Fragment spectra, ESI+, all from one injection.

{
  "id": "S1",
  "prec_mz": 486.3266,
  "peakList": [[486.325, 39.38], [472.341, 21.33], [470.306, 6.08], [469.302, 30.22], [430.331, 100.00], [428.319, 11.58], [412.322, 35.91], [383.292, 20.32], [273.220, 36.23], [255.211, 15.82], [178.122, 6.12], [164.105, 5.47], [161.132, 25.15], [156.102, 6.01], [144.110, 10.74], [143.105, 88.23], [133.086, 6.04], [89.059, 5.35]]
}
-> Composition C22H48NO10+; not identified further. It comes off at 253 s.

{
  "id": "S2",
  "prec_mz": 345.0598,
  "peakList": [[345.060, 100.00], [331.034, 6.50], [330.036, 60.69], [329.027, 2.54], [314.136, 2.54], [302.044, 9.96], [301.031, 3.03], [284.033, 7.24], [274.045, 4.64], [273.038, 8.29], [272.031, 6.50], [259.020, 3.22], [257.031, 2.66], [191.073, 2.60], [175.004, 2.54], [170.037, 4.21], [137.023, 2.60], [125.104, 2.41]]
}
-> Ion C17H13O8+, likely [M+H]+ of C17H12O8; structure open. This scan alone may not settle the call. (p = 0.75). It comes off at 253 s.
Peak assignments: 137.023 C7H5O3+ | 272.031 C14H8O6+• | 273.038 C14H9O6+ | 301.031 C15H9O7+ | 329.027 C16H9O8+ | 330.036 C16H10O8+• | 345.060 precursor

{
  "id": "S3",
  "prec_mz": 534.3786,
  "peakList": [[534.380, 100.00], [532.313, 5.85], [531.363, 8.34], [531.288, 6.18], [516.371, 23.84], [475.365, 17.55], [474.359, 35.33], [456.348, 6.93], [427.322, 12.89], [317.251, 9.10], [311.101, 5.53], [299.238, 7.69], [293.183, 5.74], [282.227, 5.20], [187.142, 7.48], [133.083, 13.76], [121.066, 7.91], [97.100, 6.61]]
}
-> Best ion formula, uncertain: C31H52NO6+. This scan alone may not settle the call. It comes off at 253 s.

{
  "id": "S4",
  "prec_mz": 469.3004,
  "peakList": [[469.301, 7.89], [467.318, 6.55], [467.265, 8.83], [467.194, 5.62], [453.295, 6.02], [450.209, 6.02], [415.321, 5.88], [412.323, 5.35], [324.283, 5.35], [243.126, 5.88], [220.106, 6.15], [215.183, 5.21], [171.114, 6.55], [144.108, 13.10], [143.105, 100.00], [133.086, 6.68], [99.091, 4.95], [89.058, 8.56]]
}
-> Composition C22H45O10+; not identified further. This scan alone may not settle the call. (p = 0.91). It comes off at 253 s.
Peak assignments: 133.086 C6H13O3+ | 143.105 C8H15O2+ | 469.301 precursor

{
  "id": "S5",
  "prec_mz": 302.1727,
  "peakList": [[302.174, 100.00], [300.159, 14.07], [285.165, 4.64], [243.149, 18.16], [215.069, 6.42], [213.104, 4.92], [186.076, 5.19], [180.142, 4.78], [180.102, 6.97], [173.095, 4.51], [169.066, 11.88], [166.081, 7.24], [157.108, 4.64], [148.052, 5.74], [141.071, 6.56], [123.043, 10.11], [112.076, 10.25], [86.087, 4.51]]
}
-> Low-mass fragments fit 112.076 C6H10NO+. It comes off at 255 s.

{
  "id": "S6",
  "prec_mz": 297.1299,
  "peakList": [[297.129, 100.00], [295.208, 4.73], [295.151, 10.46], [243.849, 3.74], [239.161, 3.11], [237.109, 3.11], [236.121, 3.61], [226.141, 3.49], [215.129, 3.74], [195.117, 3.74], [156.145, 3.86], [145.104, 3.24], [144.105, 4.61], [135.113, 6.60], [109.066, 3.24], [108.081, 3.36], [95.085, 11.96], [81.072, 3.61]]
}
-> Composition C13H22NaO6+; not identified further. This scan alone may not settle the call. It comes off at 256 s.

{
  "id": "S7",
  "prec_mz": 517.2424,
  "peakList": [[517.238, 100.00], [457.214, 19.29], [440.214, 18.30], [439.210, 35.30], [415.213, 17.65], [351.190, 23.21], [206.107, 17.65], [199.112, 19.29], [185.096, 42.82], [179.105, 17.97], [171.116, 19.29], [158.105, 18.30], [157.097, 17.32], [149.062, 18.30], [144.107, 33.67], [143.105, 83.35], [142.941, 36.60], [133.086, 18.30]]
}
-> Composition C28H37O9+; not identified further. This scan alone may not settle the call. Some main peaks are unassigned, so the spectrum may be mixed. It comes off at 256 s.

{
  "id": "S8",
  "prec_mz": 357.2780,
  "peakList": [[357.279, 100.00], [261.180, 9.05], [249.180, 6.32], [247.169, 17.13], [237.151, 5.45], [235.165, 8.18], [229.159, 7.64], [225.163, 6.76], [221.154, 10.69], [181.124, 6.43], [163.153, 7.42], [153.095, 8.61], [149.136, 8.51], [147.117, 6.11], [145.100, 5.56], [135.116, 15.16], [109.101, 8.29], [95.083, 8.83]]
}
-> Best ion formula, uncertain: C24H37O2+. It comes off at 256 s.

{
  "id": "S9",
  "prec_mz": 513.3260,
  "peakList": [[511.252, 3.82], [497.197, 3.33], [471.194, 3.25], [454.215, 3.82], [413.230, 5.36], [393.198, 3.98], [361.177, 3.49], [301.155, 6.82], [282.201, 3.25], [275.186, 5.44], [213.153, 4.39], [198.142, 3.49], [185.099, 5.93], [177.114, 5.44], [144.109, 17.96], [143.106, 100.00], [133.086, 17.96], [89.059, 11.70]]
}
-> Best ion formula, uncertain: C24H49O11+. (p = 0.69). It comes off at 256 s.
Peak assignments: 89.059 C4H9O2+ | 133.086 C6H13O3+ | 143.106 C8H15O2+

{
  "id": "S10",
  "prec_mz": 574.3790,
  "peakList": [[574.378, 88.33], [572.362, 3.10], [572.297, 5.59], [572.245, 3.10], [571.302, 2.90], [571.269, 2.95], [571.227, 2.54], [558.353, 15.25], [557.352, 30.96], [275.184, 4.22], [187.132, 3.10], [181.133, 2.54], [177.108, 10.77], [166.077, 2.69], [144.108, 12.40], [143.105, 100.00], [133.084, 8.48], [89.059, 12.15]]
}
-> Best ion formula, uncertain: C26H56NO12+. This scan alone may not settle the call. (p = 0.89). It comes off at 257 s.
Peak assignments: 89.059 C4H9O2+ | 143.105 C8H15O2+ | 275.184 C14H27O5+ | 557.352 C26H53O12+ | 574.378 precursor

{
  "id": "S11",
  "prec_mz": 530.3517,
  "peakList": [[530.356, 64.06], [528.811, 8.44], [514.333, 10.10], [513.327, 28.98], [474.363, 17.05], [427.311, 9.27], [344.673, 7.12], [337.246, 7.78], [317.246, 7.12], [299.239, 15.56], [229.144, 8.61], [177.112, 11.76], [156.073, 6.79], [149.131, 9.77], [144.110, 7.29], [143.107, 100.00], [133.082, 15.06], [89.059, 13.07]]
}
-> Low-mass fragments fit 149.131 C11H17+, 143.107 C8H15O2+, 89.059 C4H9O2+. It comes off at 258 s.

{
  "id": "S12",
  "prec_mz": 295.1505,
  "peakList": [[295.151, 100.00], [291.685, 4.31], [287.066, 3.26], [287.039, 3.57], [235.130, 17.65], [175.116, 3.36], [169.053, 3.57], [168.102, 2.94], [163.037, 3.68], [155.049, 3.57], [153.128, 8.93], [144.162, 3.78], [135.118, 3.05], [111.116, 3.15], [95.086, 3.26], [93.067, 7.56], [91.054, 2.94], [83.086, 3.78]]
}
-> Best ion formula, uncertain: C14H24NaO5+. It comes off at 258 s.

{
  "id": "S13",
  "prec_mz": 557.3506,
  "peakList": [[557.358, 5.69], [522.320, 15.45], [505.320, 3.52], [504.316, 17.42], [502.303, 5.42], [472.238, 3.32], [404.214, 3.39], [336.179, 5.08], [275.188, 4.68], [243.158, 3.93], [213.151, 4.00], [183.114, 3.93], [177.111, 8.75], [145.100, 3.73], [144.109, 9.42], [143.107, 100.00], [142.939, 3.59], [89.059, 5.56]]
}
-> Composition C26H53O12+; not identified further. This scan alone may not settle the call. (p = 0.90). It comes off at 259 s.
Peak assignments: 89.059 C4H9O2+ | 143.107 C8H15O2+ | 177.111 C8H17O4+

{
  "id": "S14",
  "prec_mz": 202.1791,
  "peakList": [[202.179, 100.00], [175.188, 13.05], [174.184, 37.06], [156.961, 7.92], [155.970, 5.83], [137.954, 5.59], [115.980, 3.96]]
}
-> Ion C11H24NO2+, likely [M+H]+ of C11H23NO2; structure open. This scan alone may not settle the call. (p = 0.87). It comes off at 259 s.
Peak assignments: 174.184 C10H24NO+ | 202.179 precursor

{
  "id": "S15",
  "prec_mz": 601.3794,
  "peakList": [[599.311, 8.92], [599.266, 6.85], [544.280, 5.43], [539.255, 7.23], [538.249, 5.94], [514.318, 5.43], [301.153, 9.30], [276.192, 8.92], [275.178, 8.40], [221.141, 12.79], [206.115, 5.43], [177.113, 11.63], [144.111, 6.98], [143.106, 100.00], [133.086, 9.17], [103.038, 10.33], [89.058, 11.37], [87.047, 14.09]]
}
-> Best ion formula, uncertain: C28H57O13+. (p = 0.82). It comes off at 260 s.
Peak assignments: 89.058 C4H9O2+ | 103.038 C4H7O3+ | 133.086 C6H13O3+ | 143.106 C8H15O2+ | 275.178 C21H23+

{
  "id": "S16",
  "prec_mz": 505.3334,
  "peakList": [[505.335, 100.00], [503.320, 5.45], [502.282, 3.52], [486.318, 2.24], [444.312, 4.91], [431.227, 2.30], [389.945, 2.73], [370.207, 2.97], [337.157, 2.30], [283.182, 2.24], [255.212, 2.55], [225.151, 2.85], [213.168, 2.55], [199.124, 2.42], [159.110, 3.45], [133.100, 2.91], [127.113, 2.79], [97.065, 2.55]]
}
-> Composition C24H50NaO9+; not identified further. This ion alone may not settle the call. It comes off at 261 s.

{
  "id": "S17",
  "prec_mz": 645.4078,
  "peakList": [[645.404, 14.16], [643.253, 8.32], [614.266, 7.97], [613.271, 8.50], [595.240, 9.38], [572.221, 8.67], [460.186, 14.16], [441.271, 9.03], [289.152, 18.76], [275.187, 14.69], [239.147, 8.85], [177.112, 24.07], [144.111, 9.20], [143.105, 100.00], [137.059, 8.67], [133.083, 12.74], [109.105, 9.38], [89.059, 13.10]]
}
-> Composition C30H61O14+; not identified further. This scan alone may not settle the call. (p = 0.95). It comes off at 262 s.
Peak assignments: 89.059 C4H9O2+ | 137.059 C8H9O2+ | 143.105 C8H15O2+ | 177.112 C8H17O4+ | 239.147 C10H23O6+ | 645.404 precursor

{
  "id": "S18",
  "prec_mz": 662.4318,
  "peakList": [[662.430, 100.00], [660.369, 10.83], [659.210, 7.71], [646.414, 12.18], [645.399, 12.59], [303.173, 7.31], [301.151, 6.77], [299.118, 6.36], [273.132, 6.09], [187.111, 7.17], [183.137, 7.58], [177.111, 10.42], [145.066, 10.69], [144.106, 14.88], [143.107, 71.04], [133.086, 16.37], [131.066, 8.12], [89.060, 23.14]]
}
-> Best ion formula, uncertain: C30H64NO14+. (p = 0.57). It comes off at 263 s.
Peak assignments: 89.060 C4H9O2+ | 133.086 C6H13O3+ | 143.107 C8H15O2+ | 177.111 C8H17O4+ | 183.137 C11H19O2+ | 187.111 C13H15O+ | 273.132 C13H21O6+ | 303.173 C22H23O+ | 645.399 C30H61O14+ | 662.430 precursor

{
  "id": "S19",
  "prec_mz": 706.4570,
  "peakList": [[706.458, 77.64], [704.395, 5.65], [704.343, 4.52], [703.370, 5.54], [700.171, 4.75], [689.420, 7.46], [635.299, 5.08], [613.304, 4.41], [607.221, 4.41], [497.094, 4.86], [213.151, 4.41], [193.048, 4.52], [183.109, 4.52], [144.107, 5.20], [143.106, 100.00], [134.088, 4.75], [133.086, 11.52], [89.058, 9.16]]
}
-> Best ion formula, uncertain: C32H68NO15+. This scan alone may not settle the call. (p = 0.78). It comes off at 263 s.
Peak assignments: 143.106 C8H15O2+ | 193.048 C10H9O4+ | 706.458 precursor

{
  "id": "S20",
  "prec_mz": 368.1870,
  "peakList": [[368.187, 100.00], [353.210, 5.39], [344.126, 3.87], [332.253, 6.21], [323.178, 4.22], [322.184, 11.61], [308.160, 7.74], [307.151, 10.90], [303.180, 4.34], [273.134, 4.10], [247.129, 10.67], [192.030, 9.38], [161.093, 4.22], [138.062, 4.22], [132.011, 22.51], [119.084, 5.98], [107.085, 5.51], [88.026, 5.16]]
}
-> Best ion formula, uncertain: C19H30NO4S+. This scan alone may not settle the call. It comes off at 264 s.

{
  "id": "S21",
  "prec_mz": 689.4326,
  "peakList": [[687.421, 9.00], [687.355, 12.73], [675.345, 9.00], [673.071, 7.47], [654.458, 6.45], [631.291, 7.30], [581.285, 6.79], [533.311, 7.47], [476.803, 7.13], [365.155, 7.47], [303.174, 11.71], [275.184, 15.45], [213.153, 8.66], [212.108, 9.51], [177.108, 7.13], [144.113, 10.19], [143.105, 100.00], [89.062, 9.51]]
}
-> Best ion formula, uncertain: C32H65O15+. This ion alone may not settle the call. (p = 0.74). It comes off at 264 s.
Peak assignments: 143.105 C8H15O2+ | 275.184 C14H27O5+ | 303.174 C22H23O+ | 533.311 C23H49O13+

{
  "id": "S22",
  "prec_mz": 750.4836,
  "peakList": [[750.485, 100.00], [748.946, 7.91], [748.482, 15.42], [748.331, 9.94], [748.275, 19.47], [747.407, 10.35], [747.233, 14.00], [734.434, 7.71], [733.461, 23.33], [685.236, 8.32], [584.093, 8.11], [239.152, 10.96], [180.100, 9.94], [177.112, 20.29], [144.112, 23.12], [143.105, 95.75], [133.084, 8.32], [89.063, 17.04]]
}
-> Best ion formula, uncertain: C34H72NO16+. This scan alone may not settle the call. It comes off at 265 s.

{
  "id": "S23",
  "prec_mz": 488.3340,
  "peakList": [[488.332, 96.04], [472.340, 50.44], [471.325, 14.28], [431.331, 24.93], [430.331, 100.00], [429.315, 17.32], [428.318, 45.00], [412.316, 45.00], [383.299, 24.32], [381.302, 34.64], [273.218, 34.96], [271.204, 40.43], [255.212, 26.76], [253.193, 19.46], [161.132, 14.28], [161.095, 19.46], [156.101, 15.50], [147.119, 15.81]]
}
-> Best ion formula, uncertain: C29H46NO5+. This scan alone may not settle the call. It comes off at 265 s.

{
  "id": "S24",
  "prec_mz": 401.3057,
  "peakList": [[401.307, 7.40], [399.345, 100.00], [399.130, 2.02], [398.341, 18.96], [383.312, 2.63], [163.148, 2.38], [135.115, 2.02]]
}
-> Best ion formula, uncertain: C26H41O3+. This scan alone may not settle the call. Some main peaks are unassigned, so the spectrum may be mixed. It comes off at 268 s.

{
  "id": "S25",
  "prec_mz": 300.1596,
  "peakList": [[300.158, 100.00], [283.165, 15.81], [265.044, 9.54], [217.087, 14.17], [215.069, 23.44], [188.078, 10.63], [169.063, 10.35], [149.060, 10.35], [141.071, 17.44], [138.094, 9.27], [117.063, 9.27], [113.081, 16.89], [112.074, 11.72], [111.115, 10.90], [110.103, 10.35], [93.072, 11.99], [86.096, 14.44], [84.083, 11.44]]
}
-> Composition C18H22NO3+; not identified further. It comes off at 269 s.

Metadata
Source: Homo sapiens
Mass spectrometer: maXis impact HD
Preparation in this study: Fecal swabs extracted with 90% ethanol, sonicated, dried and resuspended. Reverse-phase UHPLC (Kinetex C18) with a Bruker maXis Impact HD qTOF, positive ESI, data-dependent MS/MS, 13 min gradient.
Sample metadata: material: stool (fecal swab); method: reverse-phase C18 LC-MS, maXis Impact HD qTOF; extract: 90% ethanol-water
Project: American Gut Phase 1 - Metabolomics
Keywords: human, stool, fecal, metabolome
Accession: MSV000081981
